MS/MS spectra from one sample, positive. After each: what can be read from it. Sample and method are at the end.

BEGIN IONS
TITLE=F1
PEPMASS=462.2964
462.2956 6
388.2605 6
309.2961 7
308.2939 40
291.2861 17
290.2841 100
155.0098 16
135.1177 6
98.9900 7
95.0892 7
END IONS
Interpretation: Probably LPE O-18:3, C23H44NO6P, as [M+H]+. Eluted at 389 s.
Peak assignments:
  462.2956 = C23H45NO6P+ (precursor)
  388.2605 = C20H39NO4P+
  308.2939 = C20H38NO+
  290.2841 = C20H36N+
  155.0098 = C3H8O5P+
  135.1177 = C10H15+

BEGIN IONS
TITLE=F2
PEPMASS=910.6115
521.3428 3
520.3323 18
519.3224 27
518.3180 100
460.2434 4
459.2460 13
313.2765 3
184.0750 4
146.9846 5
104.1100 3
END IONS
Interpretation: Best ion formula, uncertain: C48H90NNaO11P+. Another ion of the same compound would help confirm this. Eluted at 389 s.

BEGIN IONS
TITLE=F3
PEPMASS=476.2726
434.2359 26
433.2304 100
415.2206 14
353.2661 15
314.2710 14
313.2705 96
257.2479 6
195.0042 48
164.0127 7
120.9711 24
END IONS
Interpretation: Tentatively the lipid LPE 16:0 (C21H44NO7P, [M+Na]+). Eluted at 393 s.

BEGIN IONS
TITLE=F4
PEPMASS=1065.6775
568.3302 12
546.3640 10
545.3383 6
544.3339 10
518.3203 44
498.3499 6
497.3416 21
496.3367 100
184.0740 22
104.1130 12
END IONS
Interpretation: Composition C52H104N2NaO14P2+; not identified further. A better scan would help confirm this. Eluted at 400 s.

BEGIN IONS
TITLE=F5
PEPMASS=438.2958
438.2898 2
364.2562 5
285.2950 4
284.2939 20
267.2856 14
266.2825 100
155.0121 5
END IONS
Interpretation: Composition C21H45NO6P+; not identified further. A better scan would help confirm this. Eluted at 402 s.

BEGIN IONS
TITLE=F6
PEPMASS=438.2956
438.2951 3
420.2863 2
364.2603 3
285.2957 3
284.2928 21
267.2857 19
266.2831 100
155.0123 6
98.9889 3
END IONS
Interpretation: Composition C21H45NO6P+; not identified further. A better scan would help confirm this. Eluted at 404 s.

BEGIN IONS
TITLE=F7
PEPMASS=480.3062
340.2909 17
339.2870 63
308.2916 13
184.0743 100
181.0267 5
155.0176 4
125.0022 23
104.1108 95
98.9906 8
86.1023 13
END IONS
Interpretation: Composition C23H47NO7P+; not identified further. A better scan would help confirm this. Eluted at 404 s.

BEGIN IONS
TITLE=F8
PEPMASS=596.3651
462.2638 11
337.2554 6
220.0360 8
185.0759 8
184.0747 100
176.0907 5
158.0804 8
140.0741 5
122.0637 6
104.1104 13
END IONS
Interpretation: Composition C32H55NO7P+; not identified further. A better scan would help confirm this. Eluted at 407 s.

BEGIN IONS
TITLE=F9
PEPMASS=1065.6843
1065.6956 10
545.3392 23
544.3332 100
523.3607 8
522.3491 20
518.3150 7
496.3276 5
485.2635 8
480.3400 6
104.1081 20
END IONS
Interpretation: Composition C52H104N2NaO14P2+; not identified further. Much of the strong signal is not assigned to this ion. Eluted at 407 s.

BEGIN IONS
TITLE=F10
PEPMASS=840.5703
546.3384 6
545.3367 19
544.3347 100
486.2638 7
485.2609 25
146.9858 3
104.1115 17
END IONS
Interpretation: Best ion formula, uncertain: C44H84NNaO10P+. Another ion of the same compound would help confirm this. Eluted at 408 s.

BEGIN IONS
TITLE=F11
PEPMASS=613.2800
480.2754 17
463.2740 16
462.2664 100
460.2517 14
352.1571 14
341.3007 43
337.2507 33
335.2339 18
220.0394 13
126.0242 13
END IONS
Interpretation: Best ion formula, uncertain: C26H49N2O10S2+. Eluted at 417 s.
Peak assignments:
  463.2740 = C23H43O7S+
  460.2517 = C23H40O7S+•
  341.3007 = C20H41N2S+
  335.2339 = C19H31N2O3+
  126.0242 = C5H6N2S+•
Candidates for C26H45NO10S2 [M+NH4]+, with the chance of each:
  3-Sulfocholyltaurine, CC(CCC(=O)NCCS(=O)(=O)O)C1CCC2C3C(O)CC4CC(OS(=O)(=O)O)CCC4(C)C3CC(O)C12C, p=0.10
  CC(CCC(=O)NCCS(=O)(=O)O)C1CCC2C3C(OS(=O)(=O)O)CC4CC(O)CCC4(C)C3CC(O)C12C, p=0.06
  CC(CCC(=O)NCCS(=O)(=O)O)C1CCC2C3C(OS(=O)(=O)O)C(O)C4CC(O)CCC4(C)C3CCC12C, p=0.06
  none of these, p=0.78

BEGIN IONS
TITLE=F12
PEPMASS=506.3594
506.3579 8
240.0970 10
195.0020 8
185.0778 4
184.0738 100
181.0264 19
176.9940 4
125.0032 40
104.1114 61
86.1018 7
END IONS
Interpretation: Likely formula C26H52NO6P ([M+H]+, ion C26H53NO6P+). A better scan would help confirm this. Eluted at 418 s.
Peak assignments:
  506.3579 = C26H53NO6P+ (precursor)
  184.0738 = C5H15NO4P+
  181.0264 = C5H10O5P+

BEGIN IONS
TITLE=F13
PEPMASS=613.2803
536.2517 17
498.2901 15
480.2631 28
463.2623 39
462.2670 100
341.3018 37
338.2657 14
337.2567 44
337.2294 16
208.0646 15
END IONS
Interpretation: Best ion formula, uncertain: C26H49N2O10S2+. Eluted at 418 s.
Peak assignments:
  536.2517 = C24H42NO10S+
  498.2901 = C23H48NO6S2+
  480.2631 = C22H42NO8S+
  463.2623 = C25H39N2O4S+
  337.2567 = C21H37OS+
  337.2294 = C22H29N2O+
  208.0646 = C7H14NO4S+
Candidates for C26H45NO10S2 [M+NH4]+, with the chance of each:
  3-Sulfocholyltaurine, CC(CCC(=O)NCCS(=O)(=O)O)C1CCC2C3C(O)CC4CC(OS(=O)(=O)O)CCC4(C)C3CC(O)C12C, p=0.23
  CC(CCC(=O)NCCS(=O)(=O)O)C1CCC2C3C(OS(=O)(=O)O)CC4CC(O)CCC4(C)C3CC(O)C12C, p=0.04
  none of these, p=0.73

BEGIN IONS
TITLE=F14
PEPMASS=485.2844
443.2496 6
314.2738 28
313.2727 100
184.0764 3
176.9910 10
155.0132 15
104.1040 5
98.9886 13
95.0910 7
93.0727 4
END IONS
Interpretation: Probably LPG 16:0, C22H45O9P, as [M+H]+. A better scan would help confirm this. Eluted at 419 s.
Peak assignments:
  313.2727 = C19H37O3+

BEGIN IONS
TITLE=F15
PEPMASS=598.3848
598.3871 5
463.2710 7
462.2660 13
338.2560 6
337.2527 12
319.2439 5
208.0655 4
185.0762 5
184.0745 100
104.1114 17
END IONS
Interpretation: Probably LPC 24:5, C32H56NO7P, as [M+H]+. A better scan would help confirm this. Eluted at 420 s.
Peak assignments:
  598.3871 = C32H57NO7P+ (precursor)
  319.2439 = C24H31+
  184.0745 = C5H15NO4P+

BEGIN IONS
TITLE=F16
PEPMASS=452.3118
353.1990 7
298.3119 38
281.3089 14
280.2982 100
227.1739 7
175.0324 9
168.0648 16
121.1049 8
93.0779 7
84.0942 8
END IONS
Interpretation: Composition C22H47NO6P+; not identified further. A better scan would help confirm this. Eluted at 423 s.

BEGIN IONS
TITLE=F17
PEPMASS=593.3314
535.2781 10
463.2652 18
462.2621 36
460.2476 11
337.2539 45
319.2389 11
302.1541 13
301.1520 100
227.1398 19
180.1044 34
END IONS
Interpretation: Best ion formula, uncertain: C33H45N4O6+. Class: Tetrapyrroles and derivatives. A better scan would help confirm this. Eluted at 424 s.
Peak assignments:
  462.2621 = C24H36N3O6+
  337.2539 = C24H33O+
  319.2389 = C19H31N2O2+
  301.1520 = C12H21N4O5+
  227.1398 = C11H19N2O3+
Candidates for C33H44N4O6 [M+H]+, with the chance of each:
  Urobilinogen, CCC1=C(C)C(Cc2[nH]c(Cc3[nH]c(CC4NC(=O)C(C)=C4CC)c(C)c3CCC(=O)O)c(CCC(=O)O)c2C)NC1=O, p=0.09
  CCC1=C(C)C(Cc2[nH]c(Cc3[nH]c(C=C4NC(=O)C(C)C4CC)c(C)c3CCC(O)O)c(CCC(=O)O)c2C)=NC1=O, p=0.03
  C=CC1=C(C)C(Cc2[nH]c(Cc3[nH]c(C=C4NC(=O)C(C)C4CC)c(C)c3CCC(O)O)c(CCC(=O)O)c2C)NC1=O, p=0.03
  CCC1=C(C)C(Cc2[nH]c(Cc3[nH]c(C=C4NC(O)C(C)C4CC)c(C)c3CCC(=O)O)c(CCC(=O)O)c2C)=NC1=O, p=0.03
  C=CC1=C(C)C(Cc2[nH]c(Cc3[nH]c(CC4NC(=O)C(C)C4CC)c(C)c3CCC(=O)O)c(CCC(=O)O)c2C)NC1=O, p=0.03
  none of these, p=0.79

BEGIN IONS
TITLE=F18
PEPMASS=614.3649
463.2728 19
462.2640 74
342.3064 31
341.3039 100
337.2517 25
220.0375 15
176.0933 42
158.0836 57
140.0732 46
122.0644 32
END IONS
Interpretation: Best ion formula, uncertain: C28H57NO11P+. Another ion of the same compound would help confirm this. Eluted at 425 s.
Peak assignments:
  462.2640 = C26H38O7+•
  341.3039 = C21H41O3+
  220.0375 = C7H11NO5P+

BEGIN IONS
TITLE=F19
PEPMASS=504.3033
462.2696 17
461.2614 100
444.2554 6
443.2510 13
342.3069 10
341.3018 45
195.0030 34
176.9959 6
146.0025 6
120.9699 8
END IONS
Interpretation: Composition C23H48NNaO7P+; not identified further. A better scan would help confirm this. Eluted at 430 s.

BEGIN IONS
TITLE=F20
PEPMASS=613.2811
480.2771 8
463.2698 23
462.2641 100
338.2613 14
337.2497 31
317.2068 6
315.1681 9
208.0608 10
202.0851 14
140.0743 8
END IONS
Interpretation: [M+NH4]+ of C26H45NO10S2; a weak lead is 3-Sulfocholyltaurine, CC(CCC(=O)NCCS(=O)(=O)O)C1CCC2C3C(O)CC4CC(OS(=O)(=O)O)CCC4(C)C3CC(O)C12C or something close to it. Class: Steroids and steroid derivatives. A better scan would help confirm this. Eluted at 431 s.
Peak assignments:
  338.2613 = C24H34O+•
  337.2497 = C19H33N2O3+
  208.0608 = C10H10NO4+
Candidates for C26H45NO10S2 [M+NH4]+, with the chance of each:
  3-Sulfocholyltaurine, CC(CCC(=O)NCCS(=O)(=O)O)C1CCC2C3C(O)CC4CC(OS(=O)(=O)O)CCC4(C)C3CC(O)C12C, p=0.22
  CC(CCC(=O)NCCS(=O)(=O)O)C1CCC2C3C(OS(=O)(=O)O)CC4CC(O)CCC4(C)C3CC(O)C12C, p=0.11
  none of these, p=0.67

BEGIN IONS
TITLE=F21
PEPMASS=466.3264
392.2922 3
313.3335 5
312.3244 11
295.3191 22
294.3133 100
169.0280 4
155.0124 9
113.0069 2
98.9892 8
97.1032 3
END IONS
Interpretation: Composition C23H49NO6P+; not identified further. A better scan would help confirm this. Eluted at 440 s.

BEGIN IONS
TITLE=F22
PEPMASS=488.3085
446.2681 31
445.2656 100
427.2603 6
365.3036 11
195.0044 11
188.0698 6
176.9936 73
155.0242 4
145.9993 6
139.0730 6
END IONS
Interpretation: Composition C23H48NNaO6P+; not identified further. A better scan would help confirm this. Eluted at 442 s.

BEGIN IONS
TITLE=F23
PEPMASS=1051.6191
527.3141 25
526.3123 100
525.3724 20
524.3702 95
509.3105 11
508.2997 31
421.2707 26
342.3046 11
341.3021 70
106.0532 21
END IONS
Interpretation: Best ion formula, uncertain: C48H97N2O18P2+. Much of the strong signal is not assigned to this ion. Eluted at 444 s.

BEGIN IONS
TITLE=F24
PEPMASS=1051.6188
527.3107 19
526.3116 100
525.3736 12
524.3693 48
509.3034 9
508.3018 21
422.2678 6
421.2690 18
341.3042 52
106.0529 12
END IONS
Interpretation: Best ion formula, uncertain: C48H97N2O18P2+. Much of the strong signal is not assigned to this ion. Eluted at 447 s.

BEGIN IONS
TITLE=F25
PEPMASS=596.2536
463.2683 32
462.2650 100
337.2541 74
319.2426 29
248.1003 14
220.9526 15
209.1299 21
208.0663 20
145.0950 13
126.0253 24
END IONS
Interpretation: Likely formula C26H45NO10S2 ([M+H]+, ion C26H46NO10S2+). A better scan would help confirm this. Eluted at 450 s.
Peak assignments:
  337.2541 = C24H33O+
  319.2426 = C24H31+
Candidates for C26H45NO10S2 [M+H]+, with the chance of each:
  3-Sulfocholyltaurine, CC(CCC(=O)NCCS(=O)(=O)O)C1CCC2C3C(O)CC4CC(OS(=O)(=O)O)CCC4(C)C3CC(O)C12C, p=0.18
  CC(CCC(=O)NCCS(=O)(=O)O)C1CCC2C3C(OS(=O)(=O)O)CC4CC(O)CCC4(C)C3CC(O)C12C, p=0.08
  CC(CCC(=O)NCCS(=O)(=O)O)C1CCC2C3C(OS(=O)(=O)O)C(O)C4CC(O)CCC4(C)C3CCC12C, p=0.03
  none of these, p=0.71

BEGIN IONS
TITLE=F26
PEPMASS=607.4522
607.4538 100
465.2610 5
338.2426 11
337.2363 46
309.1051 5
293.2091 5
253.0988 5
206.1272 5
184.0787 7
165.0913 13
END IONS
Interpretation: Best ion formula, uncertain: C34H64NaO7+. Eluted at 455 s.
Peak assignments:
  607.4538 = C34H64NaO7+ (precursor)
  293.2091 = C16H30NaO3+
  165.0913 = C10H13O2+

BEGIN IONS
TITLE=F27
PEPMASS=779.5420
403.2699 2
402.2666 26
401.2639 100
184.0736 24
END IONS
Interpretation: Best ion formula, uncertain: C44H77NO8P+. What was isolated is the M+1 isotope of that ion. Eluted at 470 s.

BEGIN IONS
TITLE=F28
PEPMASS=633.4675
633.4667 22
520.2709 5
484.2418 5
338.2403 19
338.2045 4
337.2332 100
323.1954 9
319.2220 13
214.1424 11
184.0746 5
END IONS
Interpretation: Best ion formula, uncertain: C36H66NaO7+. A better scan would help confirm this. Eluted at 482 s.

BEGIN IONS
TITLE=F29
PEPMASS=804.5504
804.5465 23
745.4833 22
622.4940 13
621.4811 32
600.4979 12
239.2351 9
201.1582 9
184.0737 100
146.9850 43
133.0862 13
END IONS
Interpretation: Probably PC 38:7, C46H78NO8P, as [M+H]+. Eluted at 482 s.
Peak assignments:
  804.5465 = C46H79NO8P+ (precursor)
  745.4833 = C43H70O8P+
  600.4979 = C38H66NO4+
  184.0737 = C5H15NO4P+
  146.9850 = C4H4O4P+

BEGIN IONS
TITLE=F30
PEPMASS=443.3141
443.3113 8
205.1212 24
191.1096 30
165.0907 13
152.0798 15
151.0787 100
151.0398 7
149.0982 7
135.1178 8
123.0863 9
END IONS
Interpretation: Best ion formula, uncertain: C28H43O4+. A better scan would help confirm this. Much of the strong signal is not assigned to this ion. Eluted at 486 s.

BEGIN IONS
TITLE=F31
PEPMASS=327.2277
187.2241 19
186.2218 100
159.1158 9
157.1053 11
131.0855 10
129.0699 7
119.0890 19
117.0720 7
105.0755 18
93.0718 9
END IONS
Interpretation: Best ion formula, uncertain: C20H32NaO2+. A better scan would help confirm this. Eluted at 497 s.

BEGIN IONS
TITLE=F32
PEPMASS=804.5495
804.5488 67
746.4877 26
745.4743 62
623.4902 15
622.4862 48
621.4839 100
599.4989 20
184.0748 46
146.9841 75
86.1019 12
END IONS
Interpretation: Likely formula C44H80NO8P ([M+Na]+, ion C44H80NNaO8P+). Class: Glycerophospholipids. Eluted at 498 s.
Peak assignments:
  746.4877 = C41H72NaO8P+•
  146.9841 = C4H4O4P+

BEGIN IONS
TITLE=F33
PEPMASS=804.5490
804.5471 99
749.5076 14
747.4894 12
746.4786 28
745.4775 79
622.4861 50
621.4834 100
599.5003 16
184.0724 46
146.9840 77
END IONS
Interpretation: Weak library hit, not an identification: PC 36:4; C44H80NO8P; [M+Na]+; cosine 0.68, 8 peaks. Eluted at 499 s.

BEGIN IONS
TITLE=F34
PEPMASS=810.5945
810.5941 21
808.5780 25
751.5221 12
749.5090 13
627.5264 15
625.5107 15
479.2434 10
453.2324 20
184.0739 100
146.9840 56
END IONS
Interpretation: Likely formula C46H84NO8P ([M+H]+, ion C46H85NO8P+). Class: Glycerophospholipids. Eluted at 505 s.
Peak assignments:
  810.5941 = C46H85NO8P+ (precursor)
  625.5107 = C40H67NO4+•
  184.0739 = C5H15NO4P+
  146.9840 = C4H4O4P+

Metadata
Organism or sample type: Mus musculus
MS platform: maXis 4G
Preparation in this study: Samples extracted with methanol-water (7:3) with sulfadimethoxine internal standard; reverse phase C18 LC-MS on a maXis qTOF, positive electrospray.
Treatment: glycocholic acid gavage
Extract: methanol-water (7:3)
Material: caecum
Title: Bile acids gavage experiment
